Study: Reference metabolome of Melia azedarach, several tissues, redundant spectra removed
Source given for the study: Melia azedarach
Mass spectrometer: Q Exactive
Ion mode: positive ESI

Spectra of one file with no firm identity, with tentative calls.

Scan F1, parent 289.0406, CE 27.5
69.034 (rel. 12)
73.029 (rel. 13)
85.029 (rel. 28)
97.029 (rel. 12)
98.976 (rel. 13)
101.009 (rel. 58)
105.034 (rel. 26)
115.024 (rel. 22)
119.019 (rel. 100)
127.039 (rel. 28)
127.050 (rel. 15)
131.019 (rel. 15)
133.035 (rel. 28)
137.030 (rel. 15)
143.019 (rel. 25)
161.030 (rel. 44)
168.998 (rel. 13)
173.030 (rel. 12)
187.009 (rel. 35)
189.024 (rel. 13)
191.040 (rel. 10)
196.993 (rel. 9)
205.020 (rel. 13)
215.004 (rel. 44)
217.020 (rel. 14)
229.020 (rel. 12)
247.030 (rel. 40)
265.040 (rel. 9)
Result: Neutral losses: C2H2O to 247.030, C2H4O2 to 229.020. Small ions: 85.029 C4H5O2+.

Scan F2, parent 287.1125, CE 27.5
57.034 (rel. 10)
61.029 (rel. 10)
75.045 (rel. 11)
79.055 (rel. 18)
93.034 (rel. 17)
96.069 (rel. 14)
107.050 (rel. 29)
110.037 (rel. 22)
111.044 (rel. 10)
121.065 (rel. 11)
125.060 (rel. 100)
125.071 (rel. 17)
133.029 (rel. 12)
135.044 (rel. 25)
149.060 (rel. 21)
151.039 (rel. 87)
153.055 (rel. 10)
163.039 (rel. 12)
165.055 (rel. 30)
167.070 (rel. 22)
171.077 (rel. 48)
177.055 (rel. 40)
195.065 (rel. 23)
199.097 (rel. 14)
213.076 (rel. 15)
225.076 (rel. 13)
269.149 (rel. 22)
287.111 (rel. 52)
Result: Neutral losses: C6H10O5 to 125.060, C6H12O6 to 107.050. Small ions: 171.077 C7H11N2O3+, 153.055 C8H9O3+, 125.071 C6H9N2O+, 125.060 C7H9O2+, 121.065 C8H9O+, 111.044 C6H7O2+, 107.050 C7H7O+, 93.034 C6H5O+, 79.055 C6H7+, 75.045 C3H7O2+.

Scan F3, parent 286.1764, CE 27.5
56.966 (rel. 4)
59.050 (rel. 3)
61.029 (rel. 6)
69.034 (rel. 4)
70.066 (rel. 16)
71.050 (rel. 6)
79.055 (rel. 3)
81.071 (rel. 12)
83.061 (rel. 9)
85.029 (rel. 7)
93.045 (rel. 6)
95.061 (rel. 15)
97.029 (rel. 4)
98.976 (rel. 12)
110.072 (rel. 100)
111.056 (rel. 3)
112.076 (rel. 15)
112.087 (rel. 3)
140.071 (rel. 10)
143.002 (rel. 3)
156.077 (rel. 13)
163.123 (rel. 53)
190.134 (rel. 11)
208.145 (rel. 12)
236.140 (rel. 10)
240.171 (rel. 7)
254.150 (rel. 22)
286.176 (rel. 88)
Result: Ion C13H24N3O4+, likely [M+H]+ of C13H23N3O4; structure open. Likely class: Carboxylic acids and derivatives.
Peak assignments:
- 286.176 precursor
- 254.150 C12H20N3O3+
- 240.171 C12H22N3O2+
- 236.140 C12H18N3O2+
- 208.145 C11H18N3O+
- 190.134 C11H16N3+
- 163.123 C10H15N2+
- 156.077 C6H10N3O2+
- 140.071 C7H10NO2+
- 110.072 C5H8N3+
- 95.061 C5H7N2+
- 93.045 C5H5N2+
- 85.029 C4H5O2+
- 83.061 C4H7N2+
- 81.071 C6H9+
- 71.050 C4H7O+
- 70.066 C4H8N+
- 61.029 C2H5O2+

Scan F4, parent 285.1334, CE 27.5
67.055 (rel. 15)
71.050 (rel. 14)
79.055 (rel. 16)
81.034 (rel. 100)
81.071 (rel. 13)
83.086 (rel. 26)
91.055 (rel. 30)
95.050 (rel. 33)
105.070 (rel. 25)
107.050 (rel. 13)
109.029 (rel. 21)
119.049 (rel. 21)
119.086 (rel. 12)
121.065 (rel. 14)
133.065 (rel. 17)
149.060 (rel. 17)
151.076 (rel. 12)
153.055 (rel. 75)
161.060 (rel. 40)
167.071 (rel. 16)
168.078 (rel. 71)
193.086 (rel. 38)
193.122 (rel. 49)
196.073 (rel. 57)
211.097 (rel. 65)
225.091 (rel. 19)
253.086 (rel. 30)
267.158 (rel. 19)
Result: Ion C14H21O6+, likely [M+H]+ of C14H20O6; structure open.
Peak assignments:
- 211.097 C11H15O4+
- 196.073 C10H12O4+•
- 193.122 C12H17O2+
- 193.086 C11H13O3+
- 168.078 C9H12O3+•
- 167.071 C9H11O3+
- 153.055 C8H9O3+
- 151.076 C9H11O2+
- 149.060 C9H9O2+
- 133.065 C9H9O+
- 121.065 C8H9O+
- 119.086 C9H11+
- 119.049 C8H7O+
- 109.029 C6H5O2+
- 107.050 C7H7O+
- 105.070 C8H9+
- 95.050 C6H7O+
- 91.055 C7H7+
- 83.086 C6H11+
- 81.071 C6H9+
- 81.034 C5H5O+
- 79.055 C6H7+
- 71.050 C4H7O+
- 67.055 C5H7+

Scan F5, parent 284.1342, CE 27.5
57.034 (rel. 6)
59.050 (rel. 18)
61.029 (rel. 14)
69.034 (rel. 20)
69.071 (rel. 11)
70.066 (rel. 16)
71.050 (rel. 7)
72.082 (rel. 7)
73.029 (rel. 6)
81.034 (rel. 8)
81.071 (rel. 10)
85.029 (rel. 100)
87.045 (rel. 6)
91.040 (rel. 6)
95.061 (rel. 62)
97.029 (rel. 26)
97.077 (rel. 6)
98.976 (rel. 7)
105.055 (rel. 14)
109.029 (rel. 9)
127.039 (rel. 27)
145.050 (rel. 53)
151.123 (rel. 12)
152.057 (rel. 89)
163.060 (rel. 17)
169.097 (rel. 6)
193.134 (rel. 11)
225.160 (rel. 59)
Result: Small ions: 169.097 C8H13N2O2+, 163.060 C6H11O5+, 105.055 C4H9O3+, 97.077 C5H9N2+, 95.061 C5H7N2+, 91.040 C3H7O3+, 87.045 C4H7O2+, 81.071 C6H9+, 81.034 C5H5O+. Commonly read as 163.060 (hexose oxonium), though other structures fit.

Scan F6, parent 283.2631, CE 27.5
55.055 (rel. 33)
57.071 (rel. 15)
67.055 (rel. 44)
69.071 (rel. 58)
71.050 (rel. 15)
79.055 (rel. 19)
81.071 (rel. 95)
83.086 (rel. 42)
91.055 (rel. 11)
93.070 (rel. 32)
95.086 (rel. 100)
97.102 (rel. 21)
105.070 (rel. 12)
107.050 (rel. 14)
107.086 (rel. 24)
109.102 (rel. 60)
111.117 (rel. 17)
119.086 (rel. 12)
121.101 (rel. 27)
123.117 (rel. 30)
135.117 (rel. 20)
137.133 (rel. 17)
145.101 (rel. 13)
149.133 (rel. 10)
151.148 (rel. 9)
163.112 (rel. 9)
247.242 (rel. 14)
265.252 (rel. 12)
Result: Ion C18H35O2+, likely [M+H]+ of C18H34O2; structure open.
Peak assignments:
- 247.242 C18H31+
- 151.148 C11H19+
- 149.133 C11H17+
- 137.133 C10H17+
- 135.117 C10H15+
- 123.117 C9H15+
- 121.101 C9H13+
- 119.086 C9H11+
- 111.117 C8H15+
- 109.102 C8H13+
- 107.086 C8H11+
- 105.070 C8H9+
- 97.102 C7H13+
- 95.086 C7H11+
- 93.070 C7H9+
- 91.055 C7H7+
- 83.086 C6H11+
- 81.071 C6H9+
- 79.055 C6H7+
- 71.050 C4H7O+
- 69.071 C5H9+
- 67.055 C5H7+
- 57.071 C4H9+
- 55.055 C4H7+

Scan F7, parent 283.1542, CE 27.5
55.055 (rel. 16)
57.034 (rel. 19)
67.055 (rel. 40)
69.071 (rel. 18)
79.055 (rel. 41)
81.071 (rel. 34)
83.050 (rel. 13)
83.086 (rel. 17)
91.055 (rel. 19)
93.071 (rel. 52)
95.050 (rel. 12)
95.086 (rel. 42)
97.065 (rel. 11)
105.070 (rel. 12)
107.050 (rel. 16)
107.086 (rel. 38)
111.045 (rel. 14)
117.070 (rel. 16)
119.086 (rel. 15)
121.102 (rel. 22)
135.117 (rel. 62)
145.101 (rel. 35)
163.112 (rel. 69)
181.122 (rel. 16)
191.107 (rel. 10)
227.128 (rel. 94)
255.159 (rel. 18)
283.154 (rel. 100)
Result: Ion C15H23O5+, likely [M+H]+ of C15H22O5; structure open.
Peak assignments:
- 283.154 precursor
- 255.159 C14H23O4+
- 227.128 C12H19O4+
- 191.107 C12H15O2+
- 181.122 C11H17O2+
- 163.112 C11H15O+
- 145.101 C11H13+
- 135.117 C10H15+
- 121.102 C9H13+
- 119.086 C9H11+
- 117.070 C9H9+
- 111.045 C6H7O2+
- 107.086 C8H11+
- 107.050 C7H7O+
- 105.070 C8H9+
- 97.065 C6H9O+
- 95.086 C7H11+
- 95.050 C6H7O+
- 93.071 C7H9+
- 91.055 C7H7+
- 83.086 C6H11+
- 83.050 C5H7O+
- 81.071 C6H9+
- 79.055 C6H7+
- 69.071 C5H9+
- 67.055 C5H7+
- 57.034 C3H5O+
- 55.055 C4H7+

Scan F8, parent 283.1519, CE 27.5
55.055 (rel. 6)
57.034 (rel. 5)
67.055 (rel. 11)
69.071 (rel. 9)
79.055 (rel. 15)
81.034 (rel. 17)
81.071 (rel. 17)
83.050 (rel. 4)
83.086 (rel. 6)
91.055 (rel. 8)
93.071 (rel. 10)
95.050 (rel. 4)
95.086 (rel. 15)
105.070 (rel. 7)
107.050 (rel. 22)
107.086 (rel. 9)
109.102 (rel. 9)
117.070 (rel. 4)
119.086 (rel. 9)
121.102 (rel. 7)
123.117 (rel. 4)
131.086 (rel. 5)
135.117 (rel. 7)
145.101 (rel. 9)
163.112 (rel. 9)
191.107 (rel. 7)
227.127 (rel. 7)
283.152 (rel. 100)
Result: Candidate ion formulas, none certain: C13H24NaO5+ (86% of fragment height). Small ions: 145.101 C11H13+, 131.086 C10H11+, 123.117 C9H15+, 121.102 C9H13+, 119.086 C9H11+, 117.070 C9H9+, 109.102 C8H13+, 107.086 C8H11+, 105.070 C8H9+, 95.086 C7H11+, 93.071 C7H9+, 91.055 C7H7+, 83.086 C6H11+, 83.050 C5H7O+, 81.071 C6H9+, 81.034 C5H5O+, 79.055 C6H7+. Commonly read as 91.055 (benzyl or tropylium), though other structures fit.
